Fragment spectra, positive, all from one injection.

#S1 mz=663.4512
495.265:100 [C30H40O4P+ (C12H24 lost)] | 439.203:57 [C26H32O4P+] | 383.140:14 [C22H24O4P+] | 551.327:13 [C34H48O4P+ (C8H16 lost)]
Assignment: Likely Tris(2,4-di-tert-butylphenyl)phosphate, CC(C)(C)c1ccc(OP(=O)(Oc2ccc(C(C)(C)C)cc2C(C)(C)C)Oc2ccc(C(C)(C)C)cc2C(C)(C)C)c(C(C)(C)C)c1 or a close isomer (C42H63O4P, [M+H]+). (p = 0.83). tR 3524 s.
Ranked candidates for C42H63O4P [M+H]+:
- Tris(2,4-di-tert-butylphenyl)phosphate, CC(C)(C)c1ccc(OP(=O)(Oc2ccc(C(C)(C)C)cc2C(C)(C)C)Oc2ccc(C(C)(C)C)cc2C(C)(C)C)c(C(C)(C)C)c1, p=43%
- tris(3,5-ditert-butylphenyl) phosphate, CC(C)(C)c1cc(OP(=O)(Oc2cc(C(C)(C)C)cc(C(C)(C)C)c2)Oc2cc(C(C)(C)C)cc(C(C)(C)C)c2)cc(C(C)(C)C)c1, p=3%
- not listed, p=54%

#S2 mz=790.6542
264.269:100 [C18H34N+] | 184.073:12 [C9H12O4+•] | 282.279:12 [C18H36NO+] | 252.268:11 [C17H34N+]
262.253:8 [C18H32N+] | 612.608:5 [C42H78NO+ (C6H10O6 lost)] | 610.592:2
Assignment: Best ion formula, uncertain: C48H88NO7+. (p = 0.69). tR 3478 s.

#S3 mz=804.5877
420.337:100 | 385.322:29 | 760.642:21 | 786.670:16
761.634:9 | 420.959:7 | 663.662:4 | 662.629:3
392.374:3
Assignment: The ion is C47H83NO7P+. Likely class: Glycerophospholipids. A better scan would help confirm this. (p = 0.98). tR 3571 s.

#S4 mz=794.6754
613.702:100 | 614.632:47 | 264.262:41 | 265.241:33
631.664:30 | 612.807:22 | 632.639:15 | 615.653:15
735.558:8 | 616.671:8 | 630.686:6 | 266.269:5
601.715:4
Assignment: Best ion formula, uncertain: C48H90NO7+. The selected precursor is its M+2 isotope peak. tR 3609 s.

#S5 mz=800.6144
183.992:100 [C7H5O4P+•] | 757.544:32 | 659.614:31 | 658.637:14 [C40H84NO5+ (C5H3O3P lost)]
657.697:9 | 756.603:7 | 184.974:5 | 185.996:4
677.640:3 | 782.689:3 | 741.675:2 | 656.600:2
Assignment: Best ion formula, uncertain: C45H87NO8P+. Likely class: Glycerophospholipids. (p = 0.67). tR 3490 s.

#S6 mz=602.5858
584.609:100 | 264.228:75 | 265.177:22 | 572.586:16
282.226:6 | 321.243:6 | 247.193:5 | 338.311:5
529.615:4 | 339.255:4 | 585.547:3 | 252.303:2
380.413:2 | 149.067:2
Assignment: The ion is C40H76NO2+. A better scan would help confirm this. Some main peaks are unassigned, so the spectrum may be mixed. tR 3635 s.

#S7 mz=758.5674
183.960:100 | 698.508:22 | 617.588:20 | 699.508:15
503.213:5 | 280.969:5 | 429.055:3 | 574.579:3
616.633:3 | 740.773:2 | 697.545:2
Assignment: Best ion formula, uncertain: C42H81NO8P+. A better scan would help confirm this. Some main peaks are unassigned, so the spectrum may be mixed. tR 3565 s.

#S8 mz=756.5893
390.275:100 [C20H41NO4P+] | 697.537:32 [C40H76NO6P+•] | 367.365:27 | 615.627:18
738.621:17 | 418.335:11 | 390.983:5 | 573.543:4
392.246:3 | 393.302:3 | 339.314:2
Assignment: Best ion formula, uncertain: C43H83NO7P+. Likely class: Glycerophospholipids. (p = 0.73). tR 3602 s.

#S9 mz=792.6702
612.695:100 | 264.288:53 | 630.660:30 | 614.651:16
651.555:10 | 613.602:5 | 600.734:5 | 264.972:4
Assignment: The ion is C48H90NO7+. A better scan would help confirm this. Some main peaks are unassigned, so the spectrum may be mixed. tR 3604 s.

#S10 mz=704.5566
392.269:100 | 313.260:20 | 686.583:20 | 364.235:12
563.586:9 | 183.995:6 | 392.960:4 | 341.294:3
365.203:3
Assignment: Lipid PE O-34:1 (C39H78NO7P, [M+H]+); chains and positions are not fixed. A better scan would help confirm this. (p = 0.93). tR 3587 s.

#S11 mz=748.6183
184.052:100 | 185.077:23 | 607.666:19 | 624.673:14
364.283:9 [C22H38NO3+] | 186.038:9 | 385.299:4 | 730.698:3
Assignment: Likely the lipid PC O-34:0 (C42H86NO7P, [M+H]+). (p = 0.78). tR 3554 s.

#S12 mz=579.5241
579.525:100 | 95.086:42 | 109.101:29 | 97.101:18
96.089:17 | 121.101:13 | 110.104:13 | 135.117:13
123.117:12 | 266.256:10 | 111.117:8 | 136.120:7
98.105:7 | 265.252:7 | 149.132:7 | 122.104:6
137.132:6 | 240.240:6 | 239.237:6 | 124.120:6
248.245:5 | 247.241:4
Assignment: By mass alone: 149.132 C11H17+, 137.132 C10H17+, 135.117 C10H15+, 123.117 C9H15+, 121.101 C9H13+, 111.117 C8H15+, 109.101 C8H13+, 97.101 C7H13+, 95.086 C7H11+. tR 3606 s.

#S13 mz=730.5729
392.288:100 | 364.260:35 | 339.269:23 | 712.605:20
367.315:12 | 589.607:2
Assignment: Best ion formula, uncertain: C41H81NO7P+. tR 3643 s.

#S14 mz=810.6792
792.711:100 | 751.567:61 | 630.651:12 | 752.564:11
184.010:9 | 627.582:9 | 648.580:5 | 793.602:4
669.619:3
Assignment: Best ion formula, uncertain: C48H92NO8+. A better scan would help confirm this. Some main peaks are unassigned, so the spectrum may be mixed. tR 3605 s.

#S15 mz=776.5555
392.279:100 | 385.281:33 | 758.612:16 | 733.574:16
651.659:9 | 183.975:8 | 237.025:7 | 635.594:6
732.567:6 [C42H80NNaO5P+ (CO2 lost)] | 652.649:5 | 392.931:5 | 390.282:4
239.033:3 | 185.025:2 | 238.011:2
Assignment: Likely the lipid PE O-38:4 (C43H80NO7P, [M+Na]+). This ion alone may not settle the call. (p = 0.80). tR 3559 s.

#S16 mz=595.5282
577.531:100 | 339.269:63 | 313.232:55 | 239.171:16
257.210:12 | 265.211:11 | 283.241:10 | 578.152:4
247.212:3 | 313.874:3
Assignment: The ion is C37H71O5+. A better scan would help confirm this. Some main peaks are unassigned, so the spectrum may be mixed. tR 3611 s.

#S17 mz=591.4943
591.495:100 [C35H68NaO5+ precursor] | 313.273:49 [C19H37O3+] | 335.256:11 [C19H36NaO3+] | 95.086:5 [C7H11+]
109.101:4 [C8H13+] | 257.247:4 [C16H33O2+] | 97.101:2 | 239.236:1
123.117:1 | 279.231:1
Assignment: Best ion formula, uncertain: C35H68NaO5+. tR 3580 s.

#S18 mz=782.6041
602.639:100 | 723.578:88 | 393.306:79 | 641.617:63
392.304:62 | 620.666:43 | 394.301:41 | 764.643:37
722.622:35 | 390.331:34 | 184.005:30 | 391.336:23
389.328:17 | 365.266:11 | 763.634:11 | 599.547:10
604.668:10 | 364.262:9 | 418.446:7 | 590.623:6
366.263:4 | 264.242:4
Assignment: Best ion formula, uncertain: C45H85NO7P+. tR 3558 s.

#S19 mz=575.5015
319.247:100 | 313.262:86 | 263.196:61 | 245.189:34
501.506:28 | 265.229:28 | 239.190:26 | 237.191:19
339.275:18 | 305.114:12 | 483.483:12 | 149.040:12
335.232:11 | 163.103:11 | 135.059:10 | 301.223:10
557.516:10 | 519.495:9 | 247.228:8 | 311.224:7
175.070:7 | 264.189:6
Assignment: The ion is C37H67O4+. A better scan would help confirm this. Some main peaks are unassigned, so the spectrum may be mixed. tR 3472 s.

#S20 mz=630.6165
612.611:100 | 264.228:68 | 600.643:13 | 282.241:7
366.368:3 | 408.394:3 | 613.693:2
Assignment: The ion is C42H80NO2+. A better scan would help confirm this. tR 3606 s.

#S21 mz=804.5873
420.347:100 [C26H46NO3+] | 760.570:29 | 385.313:29 | 761.605:23
786.694:17 | 663.645:7 | 421.202:5 | 184.043:4
662.637:4 | 745.566:3 | 680.679:3 | 392.363:2
Assignment: A weak lead: PE O-40:4, C45H84NO7P, [M+Na]+. This ion alone may not settle the call. (p = 0.68). tR 3636 s.

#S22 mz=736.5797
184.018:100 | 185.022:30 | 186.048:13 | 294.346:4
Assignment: Best ion formula, uncertain: C40H83NO8P+. A better scan would help confirm this. Some main peaks are unassigned, so the spectrum may be mixed. tR 3459 s.

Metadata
Sample origin: Mus musculus
Instrument: LTQ Orbitrap Velos Pro
Method: lipidomics LC-MS/MS positive mode, LTQ Orbitrap Velos Pro
Time: 7 days
Material: lung
Project: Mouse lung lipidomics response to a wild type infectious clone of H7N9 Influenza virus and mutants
